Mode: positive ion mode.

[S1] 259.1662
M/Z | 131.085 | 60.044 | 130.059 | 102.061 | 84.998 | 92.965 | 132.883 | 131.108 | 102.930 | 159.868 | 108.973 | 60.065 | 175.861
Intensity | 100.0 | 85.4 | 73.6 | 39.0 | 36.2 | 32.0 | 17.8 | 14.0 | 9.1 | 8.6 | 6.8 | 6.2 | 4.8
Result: Small ions: 60.044 C2H6NO+. No confident formula. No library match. Retention 1071 s.

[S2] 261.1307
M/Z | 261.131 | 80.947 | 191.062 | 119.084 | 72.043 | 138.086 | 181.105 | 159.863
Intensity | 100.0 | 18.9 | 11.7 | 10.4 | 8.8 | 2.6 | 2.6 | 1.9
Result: Small ions: 119.084 C9H11+, 72.043 C3H6NO+. No confident formula. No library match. Retention 1073 s.

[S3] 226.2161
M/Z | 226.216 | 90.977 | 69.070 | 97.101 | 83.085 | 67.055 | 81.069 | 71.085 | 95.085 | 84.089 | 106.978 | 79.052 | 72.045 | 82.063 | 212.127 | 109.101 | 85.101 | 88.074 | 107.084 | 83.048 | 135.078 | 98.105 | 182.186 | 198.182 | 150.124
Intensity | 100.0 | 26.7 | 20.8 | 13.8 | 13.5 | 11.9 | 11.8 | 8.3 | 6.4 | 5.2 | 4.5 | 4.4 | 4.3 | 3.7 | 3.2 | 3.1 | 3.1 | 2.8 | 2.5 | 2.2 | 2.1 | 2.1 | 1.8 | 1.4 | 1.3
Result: Ion formula C14H28NO+; adduct and structure open. Retention 1076 s.
Peak formulas, by exact mass: 67.055 C5H7+; 69.070 C5H9+; 71.085 C5H11+; 72.045 C3H6NO+; 81.069 C6H9+; 83.048 C5H7O+; 83.085 C6H11+; 85.101 C6H13+; 95.085 C7H11+; 97.101 C7H13+; 109.101 C8H13+; 226.216 C14H28NO+ precursor

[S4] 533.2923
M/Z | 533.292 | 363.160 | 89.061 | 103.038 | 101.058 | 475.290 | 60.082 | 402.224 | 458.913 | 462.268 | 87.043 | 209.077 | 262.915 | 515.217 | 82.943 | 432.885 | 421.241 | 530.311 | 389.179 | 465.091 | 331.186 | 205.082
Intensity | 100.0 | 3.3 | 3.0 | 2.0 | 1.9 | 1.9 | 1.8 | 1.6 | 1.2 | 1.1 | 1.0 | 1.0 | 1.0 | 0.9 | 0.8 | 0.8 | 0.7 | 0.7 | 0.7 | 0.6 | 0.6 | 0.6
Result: Small ions: 103.038 C4H7O3+, 87.043 C4H7O2+. No confident formula. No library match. Retention 1079 s.

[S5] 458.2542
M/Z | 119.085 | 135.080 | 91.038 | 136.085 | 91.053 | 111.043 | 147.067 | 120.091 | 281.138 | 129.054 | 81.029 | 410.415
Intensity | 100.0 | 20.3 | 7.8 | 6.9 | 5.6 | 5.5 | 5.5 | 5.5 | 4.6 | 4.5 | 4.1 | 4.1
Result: Small ions: 119.085 C9H11+, 91.053 C7H7+, 91.038 C3H7O3+. No confident formula. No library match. Retention 1079 s.

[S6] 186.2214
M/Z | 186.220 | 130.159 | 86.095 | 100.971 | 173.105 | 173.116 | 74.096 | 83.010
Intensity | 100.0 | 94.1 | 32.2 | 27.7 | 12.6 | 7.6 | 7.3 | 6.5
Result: Neutral losses: C4H8 to 130.159. Small ions: 130.159 C8H20N+, 74.096 C4H12N+. No confident formula. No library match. Retention 1082 s.

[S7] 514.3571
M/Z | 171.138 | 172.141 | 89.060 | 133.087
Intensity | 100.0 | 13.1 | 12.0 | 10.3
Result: Tentatively CCCCCCCC(=O)OCCOCCOCCOCCOCCOCCOCCOCCO (C24H48O10, [M+NH4]+). Retention 1084 s.
Chance of each structure for C24H48O10 [M+NH4]+: CCCCCCCC(=O)OCCOCCOCCOCCOCCOCCOCCOCCO (0.68); none of these (0.32)
Peak formulas, by exact mass: 89.060 C4H9O2+; 133.087 C6H13O3+; 171.138 C10H19O2+

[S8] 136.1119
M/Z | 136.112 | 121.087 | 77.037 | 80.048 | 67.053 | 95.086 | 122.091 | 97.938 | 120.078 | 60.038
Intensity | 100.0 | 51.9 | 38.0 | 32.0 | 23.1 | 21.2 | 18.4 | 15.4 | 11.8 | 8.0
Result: Ion formula C9H14N+; adduct and structure open. Retention 1087 s.

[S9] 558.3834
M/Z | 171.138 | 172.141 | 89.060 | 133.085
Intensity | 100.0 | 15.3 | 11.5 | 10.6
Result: [M+NH4]+ of C26H52O11, probably CCCCCCCC(=O)OCCOCCOCCOCCOCCOCCOCCOCCOCCO. Likely class: Fatty Acyls. Retention 1089 s.
Chance of each structure for C26H52O11 [M+NH4]+: CCCCCCCC(=O)OCCOCCOCCOCCOCCOCCOCCOCCOCCO (0.74); CCCCC(CC)C(=O)OCCOCCOCCOCCOCCOCCOCCOCCOCCO (0.05); none of these (0.21)
Peak formulas, by exact mass: 89.060 C4H9O2+; 133.085 C6H13O3+; 171.138 C10H19O2+

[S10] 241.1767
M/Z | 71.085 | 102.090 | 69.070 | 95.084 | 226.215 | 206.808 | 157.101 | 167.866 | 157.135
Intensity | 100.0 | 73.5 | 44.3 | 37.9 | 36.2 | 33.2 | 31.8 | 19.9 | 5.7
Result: Ion formula probably C12H26NaO3+. Some main peaks are unassigned, so the spectrum may be mixed. Retention 1092 s.

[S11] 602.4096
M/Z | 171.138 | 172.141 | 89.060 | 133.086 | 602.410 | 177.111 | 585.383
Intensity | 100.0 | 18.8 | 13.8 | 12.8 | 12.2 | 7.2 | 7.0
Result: Tentatively CCCCCCCC(=O)OCCOCCOCCOCCOCCOCCOCCOCCOCCOCCO (C28H56O12, [M+NH4]+). Retention 1095 s.
Chance of each structure for C28H56O12 [M+NH4]+: CCCCCCCC(=O)OCCOCCOCCOCCOCCOCCOCCOCCOCCOCCO (0.58); CCCCC(CC)C(=O)OCCOCCOCCOCCOCCOCCOCCOCCOCCOCCO (0.19); none of these (0.23)
Peak formulas, by exact mass: 89.060 C4H9O2+; 133.086 C6H13O3+; 171.138 C10H19O2+; 177.111 C8H17O4+; 585.383 C28H57O12+ (NH3 lost); 602.410 C28H60NO12+ precursor

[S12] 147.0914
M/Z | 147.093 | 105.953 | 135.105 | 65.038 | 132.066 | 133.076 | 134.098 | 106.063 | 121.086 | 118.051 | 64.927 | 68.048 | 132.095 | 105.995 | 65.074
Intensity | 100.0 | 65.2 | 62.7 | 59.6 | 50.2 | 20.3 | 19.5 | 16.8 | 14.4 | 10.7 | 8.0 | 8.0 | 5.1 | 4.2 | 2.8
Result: Ion C9H11N2+, likely [M+H]+ of C9H10N2; structure open. Some main peaks are unassigned, so the spectrum may be mixed. Retention 1095 s.

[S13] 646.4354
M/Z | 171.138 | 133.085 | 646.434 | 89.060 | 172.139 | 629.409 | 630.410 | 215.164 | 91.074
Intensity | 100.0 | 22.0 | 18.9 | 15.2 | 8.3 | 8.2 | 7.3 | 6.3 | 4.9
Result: [M+NH4]+ of C30H60O13, probably CCCCCCCC(=O)OCCOCCOCCOCCOCCOCCOCCOCCOCCOCCOCCO. Likely class: Fatty Acyls. Retention 1098 s.
Chance of each structure for C30H60O13 [M+NH4]+: CCCCCCCC(=O)OCCOCCOCCOCCOCCOCCOCCOCCOCCOCCOCCO (0.71); CCCCC(CC)C(=O)OCCOCCOCCOCCOCCOCCOCCOCCOCCOCCOCCO (0.07); none of these (0.22)
Peak formulas, by exact mass: 89.060 C4H9O2+; 91.074 C4H11O2+; 133.085 C6H13O3+; 171.138 C10H19O2+; 215.164 C12H23O3+; 629.409 C30H61O13+ (NH3 lost); 646.434 C30H64NO13+ precursor

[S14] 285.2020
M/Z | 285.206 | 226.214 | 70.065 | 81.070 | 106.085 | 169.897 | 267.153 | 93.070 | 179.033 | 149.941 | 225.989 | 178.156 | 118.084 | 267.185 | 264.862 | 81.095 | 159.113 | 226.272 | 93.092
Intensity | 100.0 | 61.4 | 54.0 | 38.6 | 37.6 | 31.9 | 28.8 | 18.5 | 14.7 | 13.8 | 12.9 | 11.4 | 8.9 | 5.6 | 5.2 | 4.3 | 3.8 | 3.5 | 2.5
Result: Small ions: 106.085 C4H12NO2+, 81.070 C6H9+, 70.065 C4H8N+. Commonly read as 70.065 (proline immonium), though other structures fit. No confident formula. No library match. Retention 1100 s.

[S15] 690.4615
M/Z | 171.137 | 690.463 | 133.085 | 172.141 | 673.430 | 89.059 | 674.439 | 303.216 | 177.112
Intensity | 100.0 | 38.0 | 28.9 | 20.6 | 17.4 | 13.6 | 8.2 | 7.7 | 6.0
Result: [M+NH4]+ of C32H64O14, probably CCCCCCCC(=O)OCCOCCOCCOCCOCCOCCOCCOCCOCCOCCOCCOCCO. Retention 1103 s.
Chance of each structure for C32H64O14 [M+NH4]+: CCCCCCCC(=O)OCCOCCOCCOCCOCCOCCOCCOCCOCCOCCOCCOCCO (0.75); none of these (0.25)
Peak formulas, by exact mass: 89.059 C4H9O2+; 133.085 C6H13O3+; 171.137 C10H19O2+; 177.112 C8H17O4+; 303.216 C16H31O5+; 690.463 C32H68NO14+ precursor

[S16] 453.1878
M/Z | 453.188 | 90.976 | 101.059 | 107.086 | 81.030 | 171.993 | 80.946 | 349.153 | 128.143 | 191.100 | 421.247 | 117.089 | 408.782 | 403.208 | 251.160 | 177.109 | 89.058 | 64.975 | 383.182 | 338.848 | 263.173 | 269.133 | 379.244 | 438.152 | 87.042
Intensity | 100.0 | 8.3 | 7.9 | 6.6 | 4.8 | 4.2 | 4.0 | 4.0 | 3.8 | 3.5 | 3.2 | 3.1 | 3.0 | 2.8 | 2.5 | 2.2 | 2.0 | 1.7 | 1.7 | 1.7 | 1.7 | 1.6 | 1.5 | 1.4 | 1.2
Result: Small ions: 128.143 C8H18N+, 107.086 C8H11+. No confident formula. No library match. Retention 1103 s.

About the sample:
Sample origin: Homo sapiens
Acquired on: 6540 Q-TOF LC/MS
Run details: treatment: anti-CD3/CD28 antibodies; material: MAIT cells (CD161+ TCR Va7.2+), intracellular extract; time: 16 h
Dataset: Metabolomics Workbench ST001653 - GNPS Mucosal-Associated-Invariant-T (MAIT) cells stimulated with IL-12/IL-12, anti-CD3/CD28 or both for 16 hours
